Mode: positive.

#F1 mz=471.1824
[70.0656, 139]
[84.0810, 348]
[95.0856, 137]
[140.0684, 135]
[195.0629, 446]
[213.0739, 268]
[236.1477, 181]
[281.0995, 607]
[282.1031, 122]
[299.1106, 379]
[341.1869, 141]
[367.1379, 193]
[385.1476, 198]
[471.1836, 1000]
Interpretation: Reads as metal adduct ion. Retention 222 s.

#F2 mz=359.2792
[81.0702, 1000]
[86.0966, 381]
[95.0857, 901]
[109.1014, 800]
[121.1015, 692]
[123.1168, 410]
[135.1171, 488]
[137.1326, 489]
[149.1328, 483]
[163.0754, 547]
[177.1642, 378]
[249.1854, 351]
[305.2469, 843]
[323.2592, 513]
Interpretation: Losses from the precursor: 2 H2O to 323.2592, 3 H2O to 305.2469. Small ions: 149.1328 C11H17+, 137.1326 C10H17+, 135.1171 C10H15+, 123.1168 C9H15+, 121.1015 C9H13+, 109.1014 C8H13+, 95.0857 C7H11+, 86.0966 C5H12N+, 81.0702 C6H9+. Retention 218 s.

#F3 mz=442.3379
[57.0340, 70] <C3H5O+>
[59.0497, 1000] <C3H7O+>
[60.0529, 25]
[84.0812, 22]
[86.0969, 20]
[115.0754, 24]
[117.0911, 388] <C6H13O2+>
[118.0944, 25]
[175.1329, 146] <C9H19O3+>
[233.1749, 46] <C12H25O4+>
[251.1854, 20]
[425.3105, 32]
Interpretation: [M+NH4]+ of C21H44O8, probably PPG (7), CC(O)COC(C)COC(C)COC(C)COC(C)COC(C)COC(C)CO. Likely class: Organooxygen compounds. Retention 220 s.
Structure candidates for C21H44O8 [M+NH4]+, most likely first: PPG (7), CC(O)COC(C)COC(C)COC(C)COC(C)COC(C)COC(C)CO, p=0.86; CC(O)COCC(C)OCC(C)OCC(C)OCC(C)OCC(C)OCC(C)O, p=0.03; something else, p=0.11

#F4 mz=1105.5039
[70.0655, 430] <C4H8N+>
[86.0964, 74] <C5H12N+>
[125.0714, 71] <C6H9N2O+>
[130.0649, 95] <C9H8N+>
[136.0759, 374] <C8H10NO+>
[159.0918, 499] <C10H11N2+>
[169.0763, 1000] <C11H9N2+>
[170.0603, 75] <C11H8NO+>
[170.0795, 78]
[181.0960, 72]
[270.1242, 79] <C15H16N3O2+>
[301.1530, 109]
[532.5192, 67]
[831.1530, 74]
Interpretation: Tentative composition C55H69N12O13+. This scan alone may not settle the call. Retention 222 s.

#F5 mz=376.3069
[67.0547, 235] <C5H7+>
[70.0655, 1000]
[81.0701, 329] <C6H9+>
[85.0649, 171] <C5H9O+>
[87.0919, 355]
[93.0698, 230] <C7H9+>
[95.0857, 332] <C7H11+>
[107.0857, 223] <C8H11+>
[109.1016, 232] <C8H13+>
[119.0856, 190] <C9H11+>
[121.1013, 379] <C9H13+>
[135.1171, 221] <C10H15+>
[272.2014, 170]
[277.2160, 325] <C18H29O2+ (loss of C2H13NO3)>
Interpretation: Tentative composition C20H42NO5+. This ion alone may not settle the call. Retention 218 s.

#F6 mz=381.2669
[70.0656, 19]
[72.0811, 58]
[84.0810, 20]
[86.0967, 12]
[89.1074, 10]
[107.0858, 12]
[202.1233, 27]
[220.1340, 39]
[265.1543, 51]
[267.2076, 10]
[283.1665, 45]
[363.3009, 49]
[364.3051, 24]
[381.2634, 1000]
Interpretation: Small ions: 107.0858 C8H11+, 89.1074 C4H13N2+, 86.0967 C5H12N+, 84.0810 C5H10N+, 72.0811 C4H10N+, 70.0656 C4H8N+. Retention 217 s.

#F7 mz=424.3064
[59.0482, 94] <C3H7O+>
[59.0516, 61]
[95.0837, 31]
[117.0889, 40]
[145.0990, 28]
[211.1476, 32]
[229.1600, 30]
[335.2373, 119] <C24H31O+ (loss of H11NO4)>
[336.2403, 34]
[353.2481, 354] <C24H33O2+ (loss of H9NO3)>
[354.2513, 98]
[371.2585, 1000] <C24H35O3+ (loss of 2 H2O + NH3)>
[372.2621, 269]
[424.3106, 63] <precursor>
Interpretation: Likely 3-Dehydrocholic acid, CC(CCC(=O)O)C1CCC2C3C(O)CC4CC(=O)CCC4(C)C3CC(O)C12C or a close isomer (C24H38O5, [M+NH4]+). Likely class: Steroids and steroid derivatives. Retention 220 s.
Structure candidates for C24H38O5 [M+NH4]+, most likely first: 3-Dehydrocholic acid, CC(CCC(=O)O)C1CCC2C3C(O)CC4CC(=O)CCC4(C)C3CC(O)C12C, p=0.39; something else, p=0.61

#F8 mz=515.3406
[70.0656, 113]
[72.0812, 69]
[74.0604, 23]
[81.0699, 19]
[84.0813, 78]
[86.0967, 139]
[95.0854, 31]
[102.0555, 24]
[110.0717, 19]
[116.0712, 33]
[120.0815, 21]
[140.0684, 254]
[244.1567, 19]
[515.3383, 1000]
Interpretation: Small ions: 116.0712 C5H10NO2+, 102.0555 C4H8NO2+, 95.0854 C7H11+, 86.0967 C5H12N+, 84.0813 C5H10N+, 81.0699 C6H9+, 74.0604 C3H8NO+, 72.0812 C4H10N+, 70.0656 C4H8N+. Retention 217 s.

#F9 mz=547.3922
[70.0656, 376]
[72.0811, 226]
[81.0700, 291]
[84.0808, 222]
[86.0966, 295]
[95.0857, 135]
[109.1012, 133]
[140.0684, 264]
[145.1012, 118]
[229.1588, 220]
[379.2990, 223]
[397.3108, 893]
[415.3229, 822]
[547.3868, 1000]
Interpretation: Small ions: 145.1012 C11H13+, 109.1012 C8H13+, 95.0857 C7H11+, 86.0966 C5H12N+, 84.0808 C5H10N+, 81.0700 C6H9+, 72.0811 C4H10N+, 70.0656 C4H8N+. Retention 221 s.

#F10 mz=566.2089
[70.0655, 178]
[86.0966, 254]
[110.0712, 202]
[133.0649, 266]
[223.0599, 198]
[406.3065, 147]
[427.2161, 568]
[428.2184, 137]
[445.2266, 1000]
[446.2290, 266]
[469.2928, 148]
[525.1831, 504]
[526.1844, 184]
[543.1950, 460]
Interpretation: Small ions: 86.0966 C5H12N+, 70.0655 C4H8N+. Retention 220 s.

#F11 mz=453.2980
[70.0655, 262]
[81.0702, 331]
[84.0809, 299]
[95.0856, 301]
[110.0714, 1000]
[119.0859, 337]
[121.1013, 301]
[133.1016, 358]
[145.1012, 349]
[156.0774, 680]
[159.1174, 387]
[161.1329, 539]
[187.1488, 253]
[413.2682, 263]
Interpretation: Small ions: 161.1329 C12H17+, 159.1174 C12H15+, 145.1012 C11H13+, 133.1016 C10H13+, 121.1013 C9H13+, 119.0859 C9H11+, 95.0856 C7H11+, 84.0809 C5H10N+, 81.0702 C6H9+, 70.0655 C4H8N+. Retention 218 s.

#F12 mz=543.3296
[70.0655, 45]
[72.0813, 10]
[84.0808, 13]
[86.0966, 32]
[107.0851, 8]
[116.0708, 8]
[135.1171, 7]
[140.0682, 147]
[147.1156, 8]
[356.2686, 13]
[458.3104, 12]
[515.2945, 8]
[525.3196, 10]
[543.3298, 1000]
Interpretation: Small ions: 116.0708 C5H10NO2+, 107.0851 C8H11+, 86.0966 C5H12N+, 84.0808 C5H10N+, 72.0813 C4H10N+, 70.0655 C4H8N+. Retention 223 s.

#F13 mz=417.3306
[58.0657, 186] <C3H8N+>
[70.0655, 705] <C4H8N+>
[81.0703, 196] <C6H9+>
[86.0966, 182] <C5H12N+>
[95.0856, 246] <C7H11+>
[109.1013, 161] <C8H13+>
[124.0394, 630] <C6H6NO2+>
[167.0704, 1000] <C9H11O3+>
[173.0598, 175] <C11H9O2+>
[181.0499, 628] <C9H9O4+>
[191.0702, 392] <C11H11O3+>
[334.2750, 197] <C21H36NO2+ (loss of CH9NO3)>
[399.3226, 519] <C22H43N2O4+ (loss of H2O)>
[417.3345, 423] <precursor>
Interpretation: Tentative composition C22H45N2O5+. Retention 222 s.
Structure candidates for C22H44N2O5 [M+H]+, most likely first: CCNCC(O)(CCC(CO)CCCCCCC1CCC(O)C(C)N1)CC(=O)O, p=0.11; something else, p=0.89

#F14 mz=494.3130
[67.0547, 334] <C5H7+>
[81.0700, 384] <C6H9+>
[95.0857, 379] <C7H11+>
[109.1014, 403] <C8H13+>
[133.1014, 254] <C10H13+>
[165.0550, 293] <C9H9O3+>
[182.0817, 438] <C9H12NO3+>
[245.1536, 666] <C16H21O2+>
[258.1852, 576] <C17H24NO+>
[277.2160, 344] <C18H29O2+>
[287.1643, 1000] <C18H23O3+>
[304.1905, 894] <C18H26NO3+>
[312.1956, 401] <C17H28O5+•>
[376.2126, 299] <C21H30NO5+>
Interpretation: Ion C27H44NO7+, likely [M+H]+ of C27H43NO7; structure open. Likely class: Carboxylic acids and derivatives. This scan alone may not settle the call. Retention 216 s.

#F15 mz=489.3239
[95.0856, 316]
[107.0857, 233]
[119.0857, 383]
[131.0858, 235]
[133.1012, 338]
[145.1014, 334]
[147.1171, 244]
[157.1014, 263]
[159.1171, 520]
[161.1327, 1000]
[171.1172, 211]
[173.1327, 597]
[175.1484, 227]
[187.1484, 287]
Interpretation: Small ions: 173.1327 C13H17+, 171.1172 C13H15+, 161.1327 C12H17+, 159.1171 C12H15+, 157.1014 C12H13+, 147.1171 C11H15+, 145.1014 C11H13+, 133.1012 C10H13+, 131.0858 C10H11+, 119.0857 C9H11+, 107.0857 C8H11+, 95.0856 C7H11+. Retention 216 s.

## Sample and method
Source: Mus musculus
Acquired on: Q Exactive
Strain: C57BL/6N
Method: C18 UHPLC, Q Exactive, positive mode
Material: feces
Project: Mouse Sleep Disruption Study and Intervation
